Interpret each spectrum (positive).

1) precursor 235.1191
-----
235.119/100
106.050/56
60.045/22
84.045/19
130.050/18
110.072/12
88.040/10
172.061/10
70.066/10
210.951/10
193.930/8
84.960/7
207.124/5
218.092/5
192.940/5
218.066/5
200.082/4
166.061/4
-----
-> The ion is C11H15N4O2+. It comes off at 664 s.

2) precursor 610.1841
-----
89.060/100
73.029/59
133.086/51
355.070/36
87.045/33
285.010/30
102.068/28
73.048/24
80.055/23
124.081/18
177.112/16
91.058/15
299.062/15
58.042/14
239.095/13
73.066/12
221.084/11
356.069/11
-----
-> Low-mass fragments fit 133.086 C6H13O3+, 89.060 C4H9O2+, 87.045 C4H7O2+. Commonly read as 133.086 (polyethylene glycol unit), 89.060 (polyethylene glycol unit), though other structures fit. It comes off at 679 s.

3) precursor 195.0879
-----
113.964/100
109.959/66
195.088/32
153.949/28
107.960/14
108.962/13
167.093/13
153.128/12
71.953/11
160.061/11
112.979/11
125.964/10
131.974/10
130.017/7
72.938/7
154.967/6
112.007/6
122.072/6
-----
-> Losses from the precursor: CO to 167.093. Low-mass fragments fit 167.093 C7H11N4O+, 122.072 C6H8N3+. It comes off at 657 s.

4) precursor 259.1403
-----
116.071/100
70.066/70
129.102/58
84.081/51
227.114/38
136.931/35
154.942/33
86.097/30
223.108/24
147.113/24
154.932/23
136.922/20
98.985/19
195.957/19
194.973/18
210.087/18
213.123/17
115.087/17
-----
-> Losses from the precursor: CH4O to 227.114. Low-mass fragments fit 129.102 C6H13N2O+, 116.071 C5H10NO2+, 115.087 C5H11N2O+, 86.097 C5H12N+, 84.081 C5H10N+. Commonly read as 86.097 (leucine or isoleucine immonium), 84.081 (lysine or pipecolate immonium), though other structures fit. It comes off at 671 s.

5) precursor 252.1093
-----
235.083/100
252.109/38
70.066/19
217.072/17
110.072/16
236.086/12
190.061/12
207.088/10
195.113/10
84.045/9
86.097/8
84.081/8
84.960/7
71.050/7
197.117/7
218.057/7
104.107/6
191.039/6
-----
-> Likely formula C10H13N5O3 ([M+H]+, ion C10H14N5O3+). Likely class: Carboxylic acids and derivatives. This scan alone may not settle the call. It comes off at 658 s.
Annotated peaks: 70.066: C4H8N+; 71.050: C4H7O+; 84.045: C4H6NO+; 84.081: C5H10N+; 110.072: C5H8N3+; 190.061: C9H8N3O2+; 207.088: C9H11N4O2+; 217.072: C10H9N4O2+; 235.083: C10H11N4O3+; 252.109: C10H14N5O3+ (precursor)
Structure candidates, most likely first: NC(=O)CC1NC(=O)C(Cc2cnc[nH]2)NC1=O as [M+H]+ (in silico) (18%); Asparaginyl-Histidine, NC(=O)CC(N)C(=O)NC(Cc1c[nH]cn1)C(=O)O as [M+H-H2O]+ (3%); something else (79%)

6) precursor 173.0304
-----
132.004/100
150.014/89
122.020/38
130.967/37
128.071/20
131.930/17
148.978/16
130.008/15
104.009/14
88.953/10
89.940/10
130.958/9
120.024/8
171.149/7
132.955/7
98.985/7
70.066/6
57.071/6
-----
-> No confident match or formula. It comes off at 656 s.

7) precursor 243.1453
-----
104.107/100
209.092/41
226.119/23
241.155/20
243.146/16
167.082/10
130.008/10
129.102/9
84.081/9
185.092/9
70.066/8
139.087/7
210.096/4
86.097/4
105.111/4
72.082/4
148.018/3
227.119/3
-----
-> Losses from the precursor: NH3 to 226.119. Candidate ion formulas, none certain: C10H19N4O3+, score 0.96. Top candidate: [M+H]+ of C10H18N4O3. If C10H19N4O3+: fragment formulas: 226.119 C10H16N3O3+, 185.092 C8H13N2O3+, 167.082 C8H11N2O2+, 139.087 C7H11N2O+, 129.102 C6H13N2O+, 104.107 C5H14NO+, 86.097 C5H12N+, 84.081 C5H10N+, 70.066 C4H8N+. It comes off at 656 s.

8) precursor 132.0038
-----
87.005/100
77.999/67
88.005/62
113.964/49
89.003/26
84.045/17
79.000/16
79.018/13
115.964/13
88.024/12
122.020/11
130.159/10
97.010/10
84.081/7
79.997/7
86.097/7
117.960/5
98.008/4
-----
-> Not annotated. It comes off at 671 s.

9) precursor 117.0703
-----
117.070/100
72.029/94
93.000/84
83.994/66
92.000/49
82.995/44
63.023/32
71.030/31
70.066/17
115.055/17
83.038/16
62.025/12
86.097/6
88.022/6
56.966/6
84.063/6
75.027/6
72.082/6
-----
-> Low-mass fragments fit 115.055 C9H7+, 63.023 C5H3+. It comes off at 681 s.

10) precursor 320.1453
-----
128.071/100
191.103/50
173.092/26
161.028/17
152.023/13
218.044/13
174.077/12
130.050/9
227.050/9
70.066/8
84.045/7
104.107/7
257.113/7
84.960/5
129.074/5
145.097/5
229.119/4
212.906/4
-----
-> [M+H]+ of C12H21N3O7; a weak lead is gamma-glutamyl-meso-diaminopimelic acid, NC(CCCC(NC(=O)CCC(N)C(=O)O)C(=O)O)C(=O)O or something close to it. Likely class: Carboxylic acids and derivatives. It comes off at 677 s.
Annotated peaks: 70.066: C4H8N+; 84.045: C4H6NO+; 104.107: C5H14NO+; 128.071: C6H10NO2+; 130.050: C5H8NO3+; 145.097: C6H13N2O2+; 152.023: C6H4N2O3+•; 173.092: C7H13N2O3+; 174.077: C7H12NO4+; 191.103: C7H15N2O4+; 229.119: C10H17N2O4+; 257.113: C11H17N2O5+
Structure candidates for C12H21N3O7 [M+H]+, most likely first: gamma-glutamyl-meso-diaminopimelic acid, NC(CCCC(NC(=O)CCC(N)C(=O)O)C(=O)O)C(=O)O (26%); something else (74%)

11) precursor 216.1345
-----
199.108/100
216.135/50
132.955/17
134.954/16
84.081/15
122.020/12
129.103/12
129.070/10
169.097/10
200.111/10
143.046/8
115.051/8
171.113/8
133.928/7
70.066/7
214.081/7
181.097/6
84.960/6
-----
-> Tentative composition C9H18N3O3+. This spectrum alone may not be enough to confirm it. It comes off at 664 s.
Annotated peaks: 70.066: C4H8N+; 84.081: C5H10N+; 115.051: C4H7N2O2+; 129.103: C6H13N2O+; 143.046: C5H7N2O3+; 169.097: C8H13N2O2+; 171.113: C8H15N2O2+; 181.097: C9H13N2O2+; 199.108: C9H15N2O3+

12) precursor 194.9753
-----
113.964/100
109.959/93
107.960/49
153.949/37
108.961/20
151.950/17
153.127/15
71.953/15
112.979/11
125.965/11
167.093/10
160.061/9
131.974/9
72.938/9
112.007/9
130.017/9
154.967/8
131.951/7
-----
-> Likely inorganic or metal-containing ion. It comes off at 662 s.

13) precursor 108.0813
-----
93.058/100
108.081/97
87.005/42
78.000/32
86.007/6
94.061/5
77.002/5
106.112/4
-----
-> Likely N-Methylaniline, CNc1ccccc1 or a close isomer (C7H9N, [M+H]+). Likely class: Organonitrogen compounds. It comes off at 686 s.
Annotated peaks: 93.058: C6H7N+•; 108.081: C7H10N+ (precursor)
Structure candidates for C7H9N [M+H]+, most likely first: N-Methylaniline, CNc1ccccc1 (46%); something else (54%)

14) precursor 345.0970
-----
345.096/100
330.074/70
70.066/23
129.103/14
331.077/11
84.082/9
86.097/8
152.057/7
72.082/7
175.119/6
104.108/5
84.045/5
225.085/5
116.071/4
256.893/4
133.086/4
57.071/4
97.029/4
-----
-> Low-mass fragments fit 133.086 C6H13O3+, 129.103 C6H13N2O+, 116.071 C5H10NO2+, 104.108 C5H14NO+, 97.029 C5H5O2+, 86.097 C5H12N+, 84.045 C4H6NO+. It comes off at 680 s.

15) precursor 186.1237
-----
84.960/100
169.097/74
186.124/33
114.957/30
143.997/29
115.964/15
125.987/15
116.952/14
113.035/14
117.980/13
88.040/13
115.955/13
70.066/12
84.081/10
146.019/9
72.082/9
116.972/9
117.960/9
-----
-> Tentative composition C8H16N3O2+. This scan alone may not settle the call. Some main peaks are unassigned, so the spectrum may be mixed. It comes off at 668 s.

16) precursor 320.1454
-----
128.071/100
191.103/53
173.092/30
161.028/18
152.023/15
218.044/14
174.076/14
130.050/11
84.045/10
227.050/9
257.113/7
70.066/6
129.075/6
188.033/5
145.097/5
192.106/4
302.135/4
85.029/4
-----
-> [M+H]+ of C12H21N3O7; a weak lead is gamma-glutamyl-meso-diaminopimelic acid, NC(CCCC(NC(=O)CCC(N)C(=O)O)C(=O)O)C(=O)O or something close to it. Likely class: Carboxylic acids and derivatives. It comes off at 654 s.
Annotated peaks: 70.066: C4H8N+; 84.045: C4H6NO+; 128.071: C6H10NO2+; 130.050: C5H8NO3+; 145.097: C6H13N2O2+; 152.023: C6H4N2O3+•; 173.092: C7H13N2O3+; 174.076: C7H12NO4+; 191.103: C7H15N2O4+; 257.113: C11H17N2O5+; 302.135: C12H20N3O6+
Structure candidates for C12H21N3O7 [M+H]+, most likely first: gamma-glutamyl-meso-diaminopimelic acid, NC(CCCC(NC(=O)CCC(N)C(=O)O)C(=O)O)C(=O)O (26%); something else (74%)

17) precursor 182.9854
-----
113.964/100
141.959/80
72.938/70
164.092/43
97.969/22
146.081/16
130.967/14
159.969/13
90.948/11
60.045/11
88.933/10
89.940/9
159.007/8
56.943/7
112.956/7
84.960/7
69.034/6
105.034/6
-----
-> Likely inorganic or metal-containing ion. It comes off at 660 s.

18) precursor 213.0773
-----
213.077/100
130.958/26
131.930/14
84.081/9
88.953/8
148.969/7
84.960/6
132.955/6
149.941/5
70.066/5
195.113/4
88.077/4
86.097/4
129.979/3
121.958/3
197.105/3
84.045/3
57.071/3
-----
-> Unassigned. It comes off at 666 s.

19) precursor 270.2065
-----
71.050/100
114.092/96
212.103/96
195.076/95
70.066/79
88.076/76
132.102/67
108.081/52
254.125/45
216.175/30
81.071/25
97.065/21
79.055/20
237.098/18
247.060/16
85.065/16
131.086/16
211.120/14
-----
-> Tentative composition C15H28NO3+. It comes off at 651 s.
Annotated peaks: 70.066: C4H8N+; 71.050: C4H7O+; 79.055: C6H7+; 81.071: C6H9+; 85.065: C5H9O+; 88.076: C4H10NO+; 97.065: C6H9O+; 108.081: C7H10N+; 114.092: C6H12NO+; 131.086: C10H11+; 132.102: C6H14NO2+; 216.175: C15H22N+

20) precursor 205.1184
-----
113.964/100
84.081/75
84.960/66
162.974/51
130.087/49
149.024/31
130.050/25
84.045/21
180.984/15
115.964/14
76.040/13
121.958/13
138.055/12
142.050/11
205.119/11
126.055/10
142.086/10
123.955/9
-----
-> Likely formula C8H16N2O4 ([M+H]+, ion C8H17N2O4+). Some main peaks are unassigned, so the spectrum may be mixed. It comes off at 661 s.

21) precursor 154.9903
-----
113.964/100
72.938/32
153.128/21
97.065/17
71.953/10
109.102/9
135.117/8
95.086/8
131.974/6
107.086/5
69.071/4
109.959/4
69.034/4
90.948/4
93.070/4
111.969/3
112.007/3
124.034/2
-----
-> Probably not a sample metabolite as such: iron adduct ion, FeC4H7N2O+. It comes off at 651 s.

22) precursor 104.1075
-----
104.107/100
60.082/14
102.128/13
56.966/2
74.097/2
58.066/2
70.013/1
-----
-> Losses from the precursor: CH2O to 74.097, C2H6O to 58.066. It comes off at 660 s.

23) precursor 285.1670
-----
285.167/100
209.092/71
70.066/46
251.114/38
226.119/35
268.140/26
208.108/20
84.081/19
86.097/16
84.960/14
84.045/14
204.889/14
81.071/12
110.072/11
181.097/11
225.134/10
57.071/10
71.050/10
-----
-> Low-mass fragments fit 110.072 C5H8N3+, 86.097 C5H12N+, 84.081 C5H10N+, 84.045 C4H6NO+, 81.071 C6H9+. Commonly read as 110.072 (histidine immonium), 86.097 (leucine or isoleucine immonium), 84.081 (lysine or pipecolate immonium), though other structures fit. It comes off at 654 s.

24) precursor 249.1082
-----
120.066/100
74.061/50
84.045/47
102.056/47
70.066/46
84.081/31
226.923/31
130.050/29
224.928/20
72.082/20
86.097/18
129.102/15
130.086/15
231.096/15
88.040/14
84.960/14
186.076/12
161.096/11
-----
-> [M+H]+ of C9H16N2O6; a weak lead is gamma-glutamylthreonine, CC(O)C(NC(=O)CCC(N)C(=O)O)C(=O)O or something close to it. Likely class: Carboxylic acids and derivatives. It comes off at 654 s.
Annotated peaks: 70.066: C4H8N+; 72.082: C4H10N+; 74.061: C3H8NO+; 84.045: C4H6NO+; 84.081: C5H10N+; 86.097: C5H12N+; 88.040: C3H6NO2+; 102.056: C4H8NO2+; 120.066: C4H10NO3+; 129.102: C6H13N2O+; 130.050: C5H8NO3+; 130.086: C6H12NO2+; 186.076: C8H12NO4+
Structure candidates for C9H16N2O6 [M+H]+, most likely first: gamma-glutamylthreonine, CC(O)C(NC(=O)CCC(N)C(=O)O)C(=O)O (13%); something else (87%)

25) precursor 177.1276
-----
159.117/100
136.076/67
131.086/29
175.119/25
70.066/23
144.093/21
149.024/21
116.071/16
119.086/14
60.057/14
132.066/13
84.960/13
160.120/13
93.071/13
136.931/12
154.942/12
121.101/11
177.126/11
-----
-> Losses from the precursor: H2O to 159.117, C2H6O to 131.086. Low-mass fragments fit 159.117 C12H15+, 131.086 C10H11+, 121.101 C9H13+, 119.086 C9H11+, 93.071 C7H9+. It comes off at 682 s.

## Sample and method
Organism or sample type: Streptomyces nojiriensis
Acquired on: Q Exactive HF
Preparation in this study: Culture extract analysed by LC-MS/MS on a Q Exactive HF; HPLC with UV detection at 310 and 420 nm; molecular networking on GNPS.
This injection: strain: JCM 3382; material: culture extract; genotype: wild type; genome: CP071139
Data set: LC-MS/MS analaysis of Streptomyces nojiriensis JCM 3382 for secondary metabolite screening
Keywords: Streptomyces nojiriensis JCM 3382, antibiotics, nojirimycin, biosynthetic gene cluster, secondary metabolism, comparative genomics
Repository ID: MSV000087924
